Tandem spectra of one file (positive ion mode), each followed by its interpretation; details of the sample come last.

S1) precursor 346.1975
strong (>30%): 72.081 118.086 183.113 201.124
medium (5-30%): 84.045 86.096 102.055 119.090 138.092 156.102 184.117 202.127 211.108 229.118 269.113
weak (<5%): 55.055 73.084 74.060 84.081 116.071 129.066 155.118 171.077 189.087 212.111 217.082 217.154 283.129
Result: Tentatively Glu-Val-Val, CC(C)C(NC(=O)C(NC(=O)C(N)CCC(=O)O)C(C)C)C(=O)O or a related isomer (C15H27N3O6, [M+H]+). Class: Polypeptides. Estimated probability 0.61. Elutes at 0.9 min.
Peak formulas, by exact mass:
72.081: C4H10N+
74.060: C3H8NO+
84.045: C4H6NO+
86.096: C5H12N+
102.055: C4H8NO2+
118.086: C5H12NO2+
138.092: C8H12NO+
155.118: C8H15N2O+
156.102: C8H14NO2+
183.113: C9H15N2O2+
189.087: C7H13N2O4+
201.124: C9H17N2O3+
211.108: C10H15N2O3+
229.118: C10H17N2O4+
269.113: C12H17N2O5+ loss of C3H11NO
283.129: C13H19N2O5+ loss of C2H9NO
Structure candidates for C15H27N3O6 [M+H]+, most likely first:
Glu-Val-Val, CC(C)C(NC(=O)C(NC(=O)C(N)CCC(=O)O)C(C)C)C(=O)O (61%)
something else (39%)

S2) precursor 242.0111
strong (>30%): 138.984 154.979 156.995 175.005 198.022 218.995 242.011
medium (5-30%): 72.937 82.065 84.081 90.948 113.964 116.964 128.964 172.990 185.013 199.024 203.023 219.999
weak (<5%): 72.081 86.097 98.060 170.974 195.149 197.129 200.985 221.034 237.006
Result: Likely iron adduct ion: FeC8H12NO4+. Estimated probability 0.91. Elutes at 0.9 min.

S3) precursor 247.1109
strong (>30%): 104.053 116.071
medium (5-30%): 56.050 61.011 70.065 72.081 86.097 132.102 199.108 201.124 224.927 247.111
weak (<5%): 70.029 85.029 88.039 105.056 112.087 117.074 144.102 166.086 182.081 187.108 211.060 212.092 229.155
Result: [M+H]+ of C10H18N2O3S; probably Methionylproline, CSCCC(N)C(=O)N1CCCC1C(=O)O or a near isomer. Class: Carboxylic acids and derivatives. Estimated probability 0.70. Elutes at 0.8 min.
Peak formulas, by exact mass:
56.050: C3H6N+
61.011: C2H5S+
70.065: C4H8N+
72.081: C4H10N+
86.097: C5H12N+
88.039: C3H6NO2+
104.053: C4H10NS+
116.071: C5H10NO2+
132.102: C6H14NO2+
199.108: C9H15N2O3+ loss of CH4S
201.124: C9H17N2O3+ loss of CH2S
247.111: precursor
Structure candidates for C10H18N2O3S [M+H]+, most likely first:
Methionylproline, CSCCC(N)C(=O)N1CCCC1C(=O)O (70%)
something else (30%)

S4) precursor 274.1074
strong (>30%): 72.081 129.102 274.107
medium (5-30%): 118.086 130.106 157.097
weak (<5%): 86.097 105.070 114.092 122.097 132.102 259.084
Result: By mass alone: 157.097 C7H13N2O2+, 129.102 C6H13N2O+, 118.086 C5H12NO2+, 72.081 C4H10N+. Elutes at 0.8 min.

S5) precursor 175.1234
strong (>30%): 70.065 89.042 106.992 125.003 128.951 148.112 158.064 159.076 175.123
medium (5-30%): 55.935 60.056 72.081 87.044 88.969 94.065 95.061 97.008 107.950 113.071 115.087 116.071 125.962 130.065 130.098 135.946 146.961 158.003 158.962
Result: Ion formula C11H15N2+; adduct and structure open. Possibly formed in the source. Some main peaks are unassigned, so the spectrum may be mixed. Elutes at 0.8 min.

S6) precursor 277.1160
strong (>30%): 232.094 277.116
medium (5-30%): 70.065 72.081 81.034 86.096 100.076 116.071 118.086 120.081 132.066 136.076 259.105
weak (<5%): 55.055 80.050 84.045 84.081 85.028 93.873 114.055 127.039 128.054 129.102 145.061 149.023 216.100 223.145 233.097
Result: Tentatively pyrraline, NC(CCCCn1c(C=O)ccc1CO)C(=O)O (C12H18N2O4, [M+Na]+). Class: Carboxylic acids and derivatives. This ion alone may not settle the call. Estimated probability 0.66. Elutes at 0.8 min.
Peak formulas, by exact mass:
55.055: C4H7+
70.065: C4H8N+
72.081: C4H10N+
80.050: C5H6N+
81.034: C5H5O+
84.045: C4H6NO+
84.081: C5H10N+
85.028: C4H5O2+
86.096: C5H12N+
100.076: C5H10NO+
114.055: C5H8NO2+
116.071: C5H10NO2+
118.086: C5H12NO2+
120.081: C8H10N+
127.039: C6H7O3+
129.102: C6H13N2O+
132.066: C5H10NO3+
136.076: C8H10NO+
145.061: C5H9N2O3+
149.023: C8H5O3+
216.100: C11H15NNaO2+ loss of CH3NO2
232.094: C11H15NNaO3+ loss of CH3NO
259.105: C12H16N2NaO3+ loss of H2O
277.116: precursor

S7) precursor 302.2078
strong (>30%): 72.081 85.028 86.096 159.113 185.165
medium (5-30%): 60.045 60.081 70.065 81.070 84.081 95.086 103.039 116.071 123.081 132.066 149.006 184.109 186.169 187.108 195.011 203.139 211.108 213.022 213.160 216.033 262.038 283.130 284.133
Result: Best ion formula, uncertain: C14H28N3O4+. Estimated probability 0.52. Elutes at 0.9 min.
Peak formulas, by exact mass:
60.045: C2H6NO+
60.081: C3H10N+
70.065: C4H8N+
72.081: C4H10N+
81.070: C6H9+
84.081: C5H10N+
85.028: C4H5O2+
86.096: C5H12N+
95.086: C7H11+
103.039: C4H7O3+
116.071: C5H10NO2+
123.081: C8H11O+
132.066: C5H10NO3+
159.113: C7H15N2O2+
184.109: C8H14N3O2+
185.165: C10H21N2O+
187.108: C8H15N2O3+
203.139: C9H19N2O3+ loss of C5H9NO
213.160: C11H21N2O2+ loss of C3H7NO2
Structure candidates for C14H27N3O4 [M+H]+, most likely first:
Val-Leu-Ala, CC(C)CC(NC(=O)C(N)C(C)C)C(=O)NC(C)C(=O)O (19%)
Ile-Val-Ala, CCC(C)C(N)C(=O)NC(C(=O)NC(C)C(=O)O)C(C)C (7%)
Val-Ile-Ala, CCC(C)C(NC(=O)C(N)C(C)C)C(=O)NC(C)C(=O)O (6%)
Val-Ala-Leu, CC(C)CC(NC(=O)C(C)NC(=O)C(N)C(C)C)C(=O)O (4%)
something else (64%)

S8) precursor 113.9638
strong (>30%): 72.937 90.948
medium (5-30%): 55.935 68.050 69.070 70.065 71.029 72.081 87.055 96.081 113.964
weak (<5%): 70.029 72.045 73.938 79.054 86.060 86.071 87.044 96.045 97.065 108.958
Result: Likely iron adduct ion: FeC2H4NO+. Estimated probability 0.97. Elutes at 0.8 min.

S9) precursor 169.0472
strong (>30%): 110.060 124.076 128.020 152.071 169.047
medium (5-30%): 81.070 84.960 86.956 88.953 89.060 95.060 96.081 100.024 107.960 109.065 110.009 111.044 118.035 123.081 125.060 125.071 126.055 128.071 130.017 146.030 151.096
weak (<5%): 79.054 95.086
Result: Best ion formula, uncertain: C6H10NaO4+. Some main peaks are unassigned, so the spectrum may be mixed. Elutes at 0.9 min.

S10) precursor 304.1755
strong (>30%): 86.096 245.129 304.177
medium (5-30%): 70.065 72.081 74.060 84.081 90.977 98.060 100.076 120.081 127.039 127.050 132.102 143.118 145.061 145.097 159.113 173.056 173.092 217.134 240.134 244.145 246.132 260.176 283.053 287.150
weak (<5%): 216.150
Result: Best ion formula, uncertain: C15H22N5O2+. Estimated probability 0.71. Elutes at 0.9 min.
Peak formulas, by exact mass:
70.065: C4H8N+
72.081: C4H10N+
74.060: C3H8NO+
84.081: C5H10N+
86.096: C5H12N+
98.060: C5H8NO+
100.076: C5H10NO+
120.081: C8H10N+
127.050: C5H7N2O2+
132.102: C6H14NO2+
143.118: C7H15N2O+
145.097: C6H13N2O2+
159.113: C7H15N2O2+
216.150: C13H18N3+ loss of C2H4N2O2
217.134: C13H17N2O+ loss of C2H5N3O
244.145: C14H18N3O+ loss of CH4N2O
245.129: C14H17N2O2+ loss of CH5N3
287.150: C15H19N4O2+ loss of NH3
304.177: precursor

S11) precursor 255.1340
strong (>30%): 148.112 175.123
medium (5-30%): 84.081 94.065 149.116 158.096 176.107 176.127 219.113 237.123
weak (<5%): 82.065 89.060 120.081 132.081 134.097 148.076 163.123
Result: Tentatively pyrraline, NC(CCCCn1c(C=O)ccc1CO)C(=O)O (C12H18N2O4, [M+H]+). Class: Carboxylic acids and derivatives. Estimated probability 0.69. Elutes at 0.8 min.
Peak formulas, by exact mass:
82.065: C5H8N+
84.081: C5H10N+
94.065: C6H8N+
148.112: C10H14N+
158.096: C11H12N+ loss of CH7NO4
163.123: C10H15N2+ loss of C2H4O4
175.123: C11H15N2+ loss of CH4O4
176.107: C11H14NO+ loss of CH5NO3
219.113: C12H15N2O2+ loss of 2 H2O
237.123: C12H17N2O3+ loss of H2O
Structure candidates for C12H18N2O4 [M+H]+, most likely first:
pyrraline, NC(CCCCn1c(C=O)ccc1CO)C(=O)O (69%)
NC(CCCCc1cc(CO)[nH]c1C=O)C(=O)O (4%)
something else (27%)

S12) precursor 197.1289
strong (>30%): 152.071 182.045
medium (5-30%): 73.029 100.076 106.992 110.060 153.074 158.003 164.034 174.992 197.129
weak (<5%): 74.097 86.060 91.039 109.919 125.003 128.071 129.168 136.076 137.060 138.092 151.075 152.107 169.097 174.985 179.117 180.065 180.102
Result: Best ion formula, uncertain: C10H17N2O2+. Estimated probability 0.51. Elutes at 0.8 min.
Peak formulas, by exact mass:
73.029: C3H5O2+
100.076: C5H10NO+ loss of C5H7NO
110.060: C6H8NO+ loss of C4H9NO
152.071: C8H10NO2+ loss of C2H7N
169.097: C8H13N2O2+ loss of C2H4
180.102: C10H14NO2+ loss of NH3
197.129: precursor
Structure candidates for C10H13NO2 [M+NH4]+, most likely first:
Salsolinol, CC1NCCc2cc(O)c(O)cc21 (36%)
3,4-Methylenedioxyamphetamine (MDA), CC(N)Cc1ccc2c(c1)OCO2 (3%)
something else (61%)

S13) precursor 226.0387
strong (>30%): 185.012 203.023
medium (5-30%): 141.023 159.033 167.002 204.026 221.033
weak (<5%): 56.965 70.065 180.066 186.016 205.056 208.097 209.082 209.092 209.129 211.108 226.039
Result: Likely metal adduct ion. Estimated probability 0.80. Elutes at 0.9 min.

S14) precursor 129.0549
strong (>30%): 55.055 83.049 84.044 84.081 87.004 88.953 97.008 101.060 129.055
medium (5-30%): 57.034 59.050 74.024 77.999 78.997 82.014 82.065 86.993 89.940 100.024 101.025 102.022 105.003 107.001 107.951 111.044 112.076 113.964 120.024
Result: Neutral losses: H2O to 111.044, CO to 101.060, CH2O2 to 83.049, C2H2O3 to 55.055. By mass alone: 111.044 C6H7O2+, 101.060 C5H9O2+, 84.044 C4H6NO+, 83.049 C5H7O+, 74.024 C2H4NO2+, 59.050 C3H7O+, 57.034 C3H5O+, 55.055 C4H7+. Elutes at 0.9 min.

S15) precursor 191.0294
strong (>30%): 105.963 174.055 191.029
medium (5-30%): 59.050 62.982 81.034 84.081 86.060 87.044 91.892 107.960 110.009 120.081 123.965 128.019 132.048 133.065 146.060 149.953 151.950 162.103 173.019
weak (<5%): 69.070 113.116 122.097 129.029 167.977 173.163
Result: Neutral losses: H2O to 173.019. Elutes at 0.9 min.

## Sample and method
Source: Homo sapiens
Mass spectrometer: Q Exactive
Study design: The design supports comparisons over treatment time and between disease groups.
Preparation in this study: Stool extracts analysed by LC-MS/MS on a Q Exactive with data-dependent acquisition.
Time: week 2
Clinical group: ulcerative colitis
Material: feces
Study: Untargeted Metabolomics Samples UCSD
